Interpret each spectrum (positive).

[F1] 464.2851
74.0962 (97%) C4H12N+; 88.1122 (100%) C5H14N+; 95.0075 (53%); 97.0646 (78%) C6H9O+; 102.1283 (70%) C6H16N+; 213.8798 (57%); 351.7622 (68%)
Call: Best ion formula, uncertain: C22H42NO9+. This ion alone may not settle the call. (p = 0.83) The spectrum may be mixed. RT = 6.3 min Collision energy 30.

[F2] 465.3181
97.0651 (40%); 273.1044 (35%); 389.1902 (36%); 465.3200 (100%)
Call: Best ion formula, uncertain: C25H46NaO6+. A better scan would help confirm this. RT = 6.3 min Collision energy 30.

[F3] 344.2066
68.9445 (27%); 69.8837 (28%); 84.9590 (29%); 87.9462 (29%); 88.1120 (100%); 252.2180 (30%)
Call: Ion formula C17H30NO6+; adduct and structure open. This ion alone may not settle the call. The spectrum may be mixed. RT = 6.3 min Collision energy 30.

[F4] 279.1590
52.1607 (8%); 82.9294 (8%); 149.0231 (100%) C8H5O3+; 265.5927 (9%)
Call: Ion formula C16H23O4+; adduct and structure open. Likely class: Benzene and substituted derivatives. A better scan would help confirm this. (p = 0.98). RT = 6.3 min Collision energy 30.
Possible structures for C16H22O4 [M+H]+ (probability): Dibutyl phthalate, CCCCOC(=O)c1ccccc1C(=O)OCCCC, p=0.23; Diisobutyl phthalate, CC(C)COC(=O)c1ccccc1C(=O)OCC(C)C, p=0.09; Octyl hydrogen phthalate, CCCCCCCCOC(=O)c1ccccc1C(=O)O, p=0.07; MEHP, CCCCC(CC)COC(=O)c1ccccc1C(=O)O, p=0.03; none of these, p=0.58

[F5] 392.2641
57.0698 (15%) C4H9+; 59.0603 (5%); 66.9779 (5%); 71.0855 (13%) C5H11+; 88.1119 (17%) C5H14N+; 99.0441 (9%) C5H7O2+; 113.0588 (6%) C6H9O2+; 149.0232 (100%) C8H5O3+; 150.0262 (42%); 167.0342 (13%) C8H7O4+; 168.0371 (6%); 214.7750 (5%); 276.7990 (5%)
Call: Best ion formula, uncertain: C19H38NO7+. This ion alone may not settle the call. (p = 0.81) The spectrum may be mixed. RT = 6.3 min Collision energy 30.

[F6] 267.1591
121.1010 (75%) C9H13+; 123.0806 (89%) C8H11O+; 148.1658 (71%); 152.1895 (74%); 169.0862 (100%) C9H13O3+ (loss of C6H10O); 239.8759 (73%)
Call: Best ion formula, uncertain: C15H23O4+. (p = 0.71) The spectrum may be mixed. RT = 6.3 min Collision energy 30.

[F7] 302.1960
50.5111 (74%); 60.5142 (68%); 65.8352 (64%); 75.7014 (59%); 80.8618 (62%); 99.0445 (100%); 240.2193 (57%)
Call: Ion formula C15H28NO5+; adduct and structure open. A better scan would help confirm this. Some main peaks are unassigned, so the spectrum may be mixed. RT = 6.3 min Collision energy 30.

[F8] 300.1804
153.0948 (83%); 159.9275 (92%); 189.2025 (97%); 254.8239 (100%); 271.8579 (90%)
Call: Best ion formula, uncertain: C15H26NO5+. A better scan would help confirm this. Some main peaks are unassigned, so the spectrum may be mixed. RT = 6.3 min Collision energy 30.

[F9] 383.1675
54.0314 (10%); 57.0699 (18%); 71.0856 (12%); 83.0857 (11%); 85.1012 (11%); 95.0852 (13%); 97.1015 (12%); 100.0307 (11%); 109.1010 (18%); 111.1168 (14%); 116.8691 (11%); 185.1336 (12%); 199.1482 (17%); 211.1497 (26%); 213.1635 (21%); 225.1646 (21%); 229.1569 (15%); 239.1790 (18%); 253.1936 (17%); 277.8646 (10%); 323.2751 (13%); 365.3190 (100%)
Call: Ion formula C17H28NaO8+; adduct and structure open. This ion alone may not settle the call. The spectrum may be mixed. RT = 6.3 min Collision energy 30.

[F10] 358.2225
74.0963 (27%) C4H12N+; 88.1119 (100%) C5H14N+; 102.1276 (36%) C6H16N+; 103.8745 (26%); 156.8536 (25%); 168.8579 (28%); 253.1324 (30%)
Call: Best ion formula, uncertain: C18H32NO6+. A better scan would help confirm this. (p = 0.75) The spectrum may be mixed. RT = 6.3 min Collision energy 30.

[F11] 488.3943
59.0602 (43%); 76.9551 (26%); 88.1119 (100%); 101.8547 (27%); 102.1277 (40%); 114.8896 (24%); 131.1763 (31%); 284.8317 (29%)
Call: Low-mass fragments fit 102.1277 C6H16N+, 88.1119 C5H14N+, 59.0602 C2H7N2+. RT = 6.3 min Collision energy 30.

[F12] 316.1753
52.0567 (41%); 73.9830 (37%); 88.1122 (100%) C5H14N+; 111.0439 (94%) C6H7O2+; 288.0941 (53%)
Call: Best ion formula, uncertain: C15H26NO6+. A better scan would help confirm this. (p = 0.88) The spectrum may be mixed. RT = 6.3 min Collision energy 30.

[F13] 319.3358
70.8898 (40%); 79.0865 (41%); 81.0696 (97%) C6H9+; 95.0853 (100%) C7H11+; 97.0649 (42%); 109.1008 (74%) C8H13+; 151.9248 (43%)
Call: Best ion formula, uncertain: C23H43+. (p = 0.60). RT = 6.3 min Collision energy 30.

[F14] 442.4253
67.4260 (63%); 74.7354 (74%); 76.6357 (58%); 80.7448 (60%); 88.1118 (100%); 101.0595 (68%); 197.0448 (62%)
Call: Best ion formula, uncertain: C27H56NO3+. Some main peaks are unassigned, so the spectrum may be mixed. The spectrum may be mixed. RT = 6.3 min Collision energy 30.

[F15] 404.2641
59.9024 (27%); 74.0961 (28%) C4H12N+; 88.1119 (100%) C5H14N+; 99.0440 (45%) C5H7O2+; 113.0591 (29%) C6H9O2+; 353.2548 (30%)
Call: Best ion formula, uncertain: C20H38NO7+. A better scan would help confirm this. (p = 0.87). RT = 6.3 min Collision energy 30.

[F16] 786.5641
86.0958 (3%); 91.0543 (8%) C7H7+; 93.0698 (7%) C7H9+; 95.0855 (7%) C7H11+; 105.0699 (7%) C8H9+; 107.0855 (4%); 109.1014 (5%) C8H13+; 117.0701 (6%) C9H9+; 119.0850 (10%) C9H11+; 121.1011 (5%) C9H13+; 125.0960 (2%); 131.0855 (7%) C10H11+; 133.1015 (6%) C10H13+; 145.1021 (5%); 159.1172 (4%); 161.1328 (5%) C12H17+; 170.0576 (21%) C4H13NO4P+; 184.0732 (100%) C5H15NO4P+; 185.0790 (3%); 293.2116 (4%); 333.2434 (11%); 617.4557 (24%); 618.4601 (4%); 645.5048 (6%)
Call: Best ion formula, uncertain: C43H81NO9P+. The spectrum may be mixed. RT = 6.3 min Collision energy 30.

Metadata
Species: Caenorhabditis elegans
MS platform: Thermo Orbitrap ID-X Tribrid
Genotype: wild type
Medium: NGM plates with OP50, 51 mM NaCl
Method: positive mode lipidomics, C18
Material: whole worms (day 1 adults)
Time: day 1 adult
Run details: sample source: C.Elegans tissue
Data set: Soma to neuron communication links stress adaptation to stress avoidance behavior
